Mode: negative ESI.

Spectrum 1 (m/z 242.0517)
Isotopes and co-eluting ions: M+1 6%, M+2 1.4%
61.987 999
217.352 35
Neutral losses: C6H12O6 to 61.987. Ion formula probably C6H12NO9-. Retention time: 453 s. CE 30.

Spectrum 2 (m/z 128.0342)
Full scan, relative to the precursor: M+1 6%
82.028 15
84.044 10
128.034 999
Neutral losses: CO2 to 84.044, CH2O2 to 82.028. The ion is C5H6NO3-. Likely class: Carboxylic acids and derivatives. Retention time: 453 s. CE 30.

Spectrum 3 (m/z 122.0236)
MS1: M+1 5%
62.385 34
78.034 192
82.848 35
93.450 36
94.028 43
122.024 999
Neutral losses: CO to 94.028, CO2 to 78.034. Ion C6H4NO2-, likely [M-H]- of C6H5NO2; structure open. Retention time: 454 s. CE 30.
Chance of each structure for C6H5NO2 [M-H]-: Isonicotinic acid, O=C(O)c1ccncc1 (0.30); nicotinic acid, O=C(O)c1cccnc1 (0.16); Picolinic acid, O=C(O)c1ccccn1 (0.13); 1,4-dihydrofuro[3,4-b]pyrrol-6-one, O=C1OCc2cc[nH]c21 (0.04); 2-hydroxy-4-iminocyclohexa-2,5-dien-1-one, N=C1C=CC(=O)C(O)=C1 (0.04); not listed (0.33)

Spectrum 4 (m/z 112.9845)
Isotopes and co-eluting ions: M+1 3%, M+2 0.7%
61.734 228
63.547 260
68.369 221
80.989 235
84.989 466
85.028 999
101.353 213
Neutral losses: CO to 84.989. The ion is C2F3O2-. This scan alone may not settle the call. Much of the strong signal is not assigned to this ion. Retention time: 455 s. CE 30.

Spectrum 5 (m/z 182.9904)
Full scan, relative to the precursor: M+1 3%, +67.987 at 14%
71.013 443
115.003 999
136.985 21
Ion formula probably C5H4NaO6-. This ion alone may not settle the call. Retention time: 456 s. CE 30.

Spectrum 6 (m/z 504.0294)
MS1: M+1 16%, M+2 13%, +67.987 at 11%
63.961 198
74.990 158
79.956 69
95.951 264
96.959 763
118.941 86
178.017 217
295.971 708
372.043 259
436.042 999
Ion formula probably C13H23NNaO12S3-. This ion alone may not settle the call. Retention time: 456 s. CE 30.

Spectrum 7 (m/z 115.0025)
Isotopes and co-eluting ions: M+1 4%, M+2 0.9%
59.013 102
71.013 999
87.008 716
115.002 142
Neutral losses: CO to 87.008, CO2 to 71.013. Ion formula probably C4H3O4-. May be an in-source fragment. Retention time: 457 s. CE 30.

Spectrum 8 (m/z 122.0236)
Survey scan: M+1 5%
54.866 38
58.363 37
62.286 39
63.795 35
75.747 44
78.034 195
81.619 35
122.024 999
Neutral losses: CO2 to 78.034. The ion is C6H4NO2-. This scan alone may not settle the call. Retention time: 457 s. CE 30.

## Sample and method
Organism: Arabidopsis thaliana
Mass spectrometer: Thermo Q Exactive HF hybrid Orbitrap
Material: plant tissue
Method: HILIC amide, negative mode
Dataset: Arabidopsis Nit1 knockout metabolomics
